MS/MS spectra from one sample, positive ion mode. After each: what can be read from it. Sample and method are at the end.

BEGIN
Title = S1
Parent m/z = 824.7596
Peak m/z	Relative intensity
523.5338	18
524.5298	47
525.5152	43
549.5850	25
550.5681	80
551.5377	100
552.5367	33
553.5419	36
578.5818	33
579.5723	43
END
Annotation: Best ion formula, uncertain: C51H100NO6+. The selected precursor is its M+2 isotope peak. Estimated probability 0.79. Elutes at 1651 s.

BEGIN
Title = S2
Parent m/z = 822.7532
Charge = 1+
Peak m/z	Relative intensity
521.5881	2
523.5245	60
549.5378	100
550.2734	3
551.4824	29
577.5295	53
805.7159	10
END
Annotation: Ion formula C51H100NO6+; adduct and structure open. This scan alone may not settle the call. Elutes at 1647 s.

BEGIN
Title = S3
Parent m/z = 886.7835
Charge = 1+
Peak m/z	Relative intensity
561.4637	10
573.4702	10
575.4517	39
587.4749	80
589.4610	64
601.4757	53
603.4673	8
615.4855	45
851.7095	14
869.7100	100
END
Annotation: Best ion formula, uncertain: C56H104NO6+. This scan alone may not settle the call. Some main peaks are unassigned, so the spectrum may be mixed. Elutes at 1640 s.

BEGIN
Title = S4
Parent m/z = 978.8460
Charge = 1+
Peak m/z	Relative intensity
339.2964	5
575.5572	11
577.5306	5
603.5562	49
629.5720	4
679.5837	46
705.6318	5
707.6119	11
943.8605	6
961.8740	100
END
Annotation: Ion formula C63H112NO6+; adduct and structure open. This scan alone may not settle the call. Elutes at 1668 s.

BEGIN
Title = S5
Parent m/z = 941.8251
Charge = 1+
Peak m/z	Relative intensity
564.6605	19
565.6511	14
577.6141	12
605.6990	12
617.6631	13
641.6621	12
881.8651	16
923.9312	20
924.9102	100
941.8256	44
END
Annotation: Best ion formula, uncertain: C59H109N2O6+. Another ion of the same compound would help confirm this. Elutes at 1660 s.

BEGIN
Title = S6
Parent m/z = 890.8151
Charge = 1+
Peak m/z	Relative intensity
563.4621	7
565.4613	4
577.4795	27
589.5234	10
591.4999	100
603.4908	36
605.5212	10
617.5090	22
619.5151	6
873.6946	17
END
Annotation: Best ion formula, uncertain: C56H108NO6+. Elutes at 1688 s.

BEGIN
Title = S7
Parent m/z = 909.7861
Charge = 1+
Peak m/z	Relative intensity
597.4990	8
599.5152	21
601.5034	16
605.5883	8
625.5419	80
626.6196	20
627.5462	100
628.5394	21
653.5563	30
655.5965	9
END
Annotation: Ion formula C57H106NaO6+; adduct and structure open. This scan alone may not settle the call. Elutes at 1712 s.

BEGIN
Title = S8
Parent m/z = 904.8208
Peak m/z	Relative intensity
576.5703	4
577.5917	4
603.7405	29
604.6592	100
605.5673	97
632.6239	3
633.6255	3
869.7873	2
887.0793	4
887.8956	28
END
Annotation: Best ion formula, uncertain: C57H108NO6+. The selected precursor is its M+2 isotope peak. Elutes at 1675 s.

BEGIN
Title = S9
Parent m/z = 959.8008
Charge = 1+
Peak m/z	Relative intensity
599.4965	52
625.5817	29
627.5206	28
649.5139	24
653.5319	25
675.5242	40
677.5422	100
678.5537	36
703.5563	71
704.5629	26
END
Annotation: Best ion formula, uncertain: C61H108NaO6+. Another ion of the same compound would help confirm this. Elutes at 1693 s.

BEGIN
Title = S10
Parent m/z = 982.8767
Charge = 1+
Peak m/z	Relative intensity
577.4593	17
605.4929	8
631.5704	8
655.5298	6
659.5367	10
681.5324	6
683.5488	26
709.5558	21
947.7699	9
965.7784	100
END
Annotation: Best ion formula, uncertain: C63H116NO6+. Some main peaks are unassigned, so the spectrum may be mixed. Elutes at 1714 s.

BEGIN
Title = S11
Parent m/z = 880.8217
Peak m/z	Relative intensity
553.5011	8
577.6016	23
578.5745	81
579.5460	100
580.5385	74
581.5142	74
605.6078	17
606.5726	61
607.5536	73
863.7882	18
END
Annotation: Ion formula C55H108NO6+; adduct and structure open. The selected precursor is its M+2 isotope peak. Elutes at 1704 s.

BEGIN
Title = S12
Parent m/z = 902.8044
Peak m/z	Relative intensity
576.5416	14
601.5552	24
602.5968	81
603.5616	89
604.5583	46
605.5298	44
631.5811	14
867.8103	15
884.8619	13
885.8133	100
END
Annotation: Ion formula C57H106NO6+; adduct and structure open. The selected precursor is its M+2 isotope peak. Elutes at 1655 s.

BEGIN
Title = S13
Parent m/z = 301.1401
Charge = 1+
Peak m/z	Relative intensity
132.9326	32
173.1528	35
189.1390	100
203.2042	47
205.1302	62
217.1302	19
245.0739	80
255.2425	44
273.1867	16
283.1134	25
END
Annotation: Best ion formula, uncertain: C16H22NaO4+. This scan alone may not settle the call. Elutes at 1710 s.

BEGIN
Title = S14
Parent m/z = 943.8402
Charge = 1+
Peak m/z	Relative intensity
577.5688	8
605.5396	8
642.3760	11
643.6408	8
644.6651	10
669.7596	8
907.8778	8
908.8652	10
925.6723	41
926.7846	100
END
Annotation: Ion formula C59H111N2O6+; adduct and structure open. Another ion of the same compound would help confirm this. Some main peaks are unassigned, so the spectrum may be mixed. Elutes at 1677 s.

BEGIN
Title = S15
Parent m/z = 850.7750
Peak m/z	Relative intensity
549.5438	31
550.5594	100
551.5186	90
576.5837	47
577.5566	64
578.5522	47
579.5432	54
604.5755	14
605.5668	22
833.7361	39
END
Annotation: Best ion formula, uncertain: C53H102NO6+. The selected precursor is its M+2 isotope peak. Elutes at 1648 s.

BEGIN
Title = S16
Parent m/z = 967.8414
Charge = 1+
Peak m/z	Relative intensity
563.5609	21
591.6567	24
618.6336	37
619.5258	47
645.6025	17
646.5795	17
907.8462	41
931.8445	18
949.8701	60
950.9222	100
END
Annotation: Best ion formula, uncertain: C61H111N2O6+. Another ion of the same compound would help confirm this. Elutes at 1666 s.

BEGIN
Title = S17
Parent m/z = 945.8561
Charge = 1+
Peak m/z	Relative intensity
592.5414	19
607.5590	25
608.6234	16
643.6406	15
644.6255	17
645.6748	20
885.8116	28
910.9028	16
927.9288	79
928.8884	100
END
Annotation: Best ion formula, uncertain: C59H113N2O6+. Another ion of the same compound would help confirm this. Elutes at 1702 s.

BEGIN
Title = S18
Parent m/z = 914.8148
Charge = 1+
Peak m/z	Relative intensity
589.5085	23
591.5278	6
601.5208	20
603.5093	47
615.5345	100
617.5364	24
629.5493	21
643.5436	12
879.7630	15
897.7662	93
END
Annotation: Ion formula C58H108NO6+; adduct and structure open. Elutes at 1669 s.

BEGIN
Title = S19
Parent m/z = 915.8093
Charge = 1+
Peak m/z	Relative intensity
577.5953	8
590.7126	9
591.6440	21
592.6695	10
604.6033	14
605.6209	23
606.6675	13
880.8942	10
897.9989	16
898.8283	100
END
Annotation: Best ion formula, uncertain: C57H107N2O6+. Another ion of the same compound would help confirm this. Some main peaks are unassigned, so the spectrum may be mixed. Elutes at 1653 s.

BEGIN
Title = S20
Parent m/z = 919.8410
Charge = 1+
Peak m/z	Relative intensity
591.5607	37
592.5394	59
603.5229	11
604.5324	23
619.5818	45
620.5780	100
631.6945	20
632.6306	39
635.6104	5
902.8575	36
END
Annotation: Ion formula C57H111N2O6+; adduct and structure open. Another ion of the same compound would help confirm this. Elutes at 1705 s.

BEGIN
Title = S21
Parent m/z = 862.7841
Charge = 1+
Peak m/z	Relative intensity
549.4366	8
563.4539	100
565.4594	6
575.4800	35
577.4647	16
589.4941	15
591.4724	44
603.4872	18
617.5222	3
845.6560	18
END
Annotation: Ion formula C54H104NO6+; adduct and structure open. This scan alone may not settle the call. Some main peaks are unassigned, so the spectrum may be mixed. Elutes at 1659 s.

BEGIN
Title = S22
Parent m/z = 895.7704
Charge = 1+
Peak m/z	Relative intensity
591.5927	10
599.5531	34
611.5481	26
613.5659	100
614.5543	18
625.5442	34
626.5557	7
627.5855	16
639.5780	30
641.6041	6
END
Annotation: Ion formula C56H104NaO6+; adduct and structure open. This scan alone may not settle the call. Elutes at 1692 s.

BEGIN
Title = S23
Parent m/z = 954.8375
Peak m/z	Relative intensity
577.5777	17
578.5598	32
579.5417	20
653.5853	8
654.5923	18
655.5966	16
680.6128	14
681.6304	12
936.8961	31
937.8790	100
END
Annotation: Ion formula C61H110NO6+; adduct and structure open. The selected precursor is its M+2 isotope peak. Elutes at 1671 s.

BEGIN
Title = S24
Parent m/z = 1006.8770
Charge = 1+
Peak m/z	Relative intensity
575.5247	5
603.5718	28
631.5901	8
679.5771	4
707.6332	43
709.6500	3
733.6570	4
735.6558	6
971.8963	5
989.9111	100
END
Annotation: Best ion formula, uncertain: C65H116NO6+. Some main peaks are unassigned, so the spectrum may be mixed. Elutes at 1692 s.

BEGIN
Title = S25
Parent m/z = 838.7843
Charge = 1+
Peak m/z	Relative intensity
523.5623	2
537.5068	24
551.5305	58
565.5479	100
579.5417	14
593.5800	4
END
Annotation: Best ion formula, uncertain: C52H104NO6+. This scan alone may not settle the call. Elutes at 1693 s.

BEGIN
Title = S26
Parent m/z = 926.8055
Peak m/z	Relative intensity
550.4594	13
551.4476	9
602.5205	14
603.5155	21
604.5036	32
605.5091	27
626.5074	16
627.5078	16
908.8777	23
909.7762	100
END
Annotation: Best ion formula, uncertain: C59H106NO6+. The selected precursor is its M+2 isotope peak. Estimated probability 0.83. Elutes at 1645 s.

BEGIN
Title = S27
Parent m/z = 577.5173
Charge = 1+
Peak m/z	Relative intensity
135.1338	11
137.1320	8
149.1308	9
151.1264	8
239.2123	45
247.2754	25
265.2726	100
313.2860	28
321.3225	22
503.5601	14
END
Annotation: Best ion formula, uncertain: C37H69O4+. Elutes at 1677 s.

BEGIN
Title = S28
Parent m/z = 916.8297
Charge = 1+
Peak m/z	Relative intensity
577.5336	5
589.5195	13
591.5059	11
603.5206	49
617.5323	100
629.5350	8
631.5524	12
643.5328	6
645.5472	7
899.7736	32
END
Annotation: Best ion formula, uncertain: C58H110NO6+. Elutes at 1690 s.

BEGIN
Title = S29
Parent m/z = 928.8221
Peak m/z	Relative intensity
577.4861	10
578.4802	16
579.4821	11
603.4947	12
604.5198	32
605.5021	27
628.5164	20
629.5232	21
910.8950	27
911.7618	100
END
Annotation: Ion formula C59H108NO6+; adduct and structure open. The selected precursor is its M+2 isotope peak. Elutes at 1666 s.

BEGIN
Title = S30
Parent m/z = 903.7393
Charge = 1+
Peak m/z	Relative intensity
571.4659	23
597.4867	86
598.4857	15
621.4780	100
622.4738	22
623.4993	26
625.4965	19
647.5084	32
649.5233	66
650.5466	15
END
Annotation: Best ion formula, uncertain: C59H99O6+. This scan alone may not settle the call. Elutes at 1641 s.

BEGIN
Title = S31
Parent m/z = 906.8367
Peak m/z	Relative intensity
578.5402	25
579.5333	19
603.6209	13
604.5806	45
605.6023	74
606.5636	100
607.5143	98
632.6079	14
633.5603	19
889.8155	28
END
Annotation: Ion formula C57H110NO6+; adduct and structure open. The selected precursor is its M+2 isotope peak. Elutes at 1702 s.

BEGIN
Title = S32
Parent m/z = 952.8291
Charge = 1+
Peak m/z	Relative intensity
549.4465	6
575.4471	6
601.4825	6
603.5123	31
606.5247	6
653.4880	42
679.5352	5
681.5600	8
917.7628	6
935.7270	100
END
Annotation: Best ion formula, uncertain: C61H110NO6+. Some main peaks are unassigned, so the spectrum may be mixed. Elutes at 1664 s.

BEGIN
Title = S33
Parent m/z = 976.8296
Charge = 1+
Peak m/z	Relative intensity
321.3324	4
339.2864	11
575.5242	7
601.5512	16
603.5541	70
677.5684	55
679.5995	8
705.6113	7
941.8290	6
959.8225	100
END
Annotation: Ion formula C63H110NO6+; adduct and structure open. This scan alone may not settle the call. Elutes at 1649 s.

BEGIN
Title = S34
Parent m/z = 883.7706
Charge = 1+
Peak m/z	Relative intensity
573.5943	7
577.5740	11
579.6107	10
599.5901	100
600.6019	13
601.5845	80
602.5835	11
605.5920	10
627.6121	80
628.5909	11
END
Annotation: Best ion formula, uncertain: C55H104NaO6+. This scan alone may not settle the call. Elutes at 1707 s.

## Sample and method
Sample origin: Homo sapiens
Mass spectrometer: LTQ Orbitrap Velos
Sample: strain: Huh7 cell line; time: 48 h post infection; treatment: Zika virus infection; method: positive ion mode lipidomics, LC-MS/MS; material: cultured cells (lipid extract)
Title: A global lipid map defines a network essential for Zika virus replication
Tags: lipidomics, Zika virus
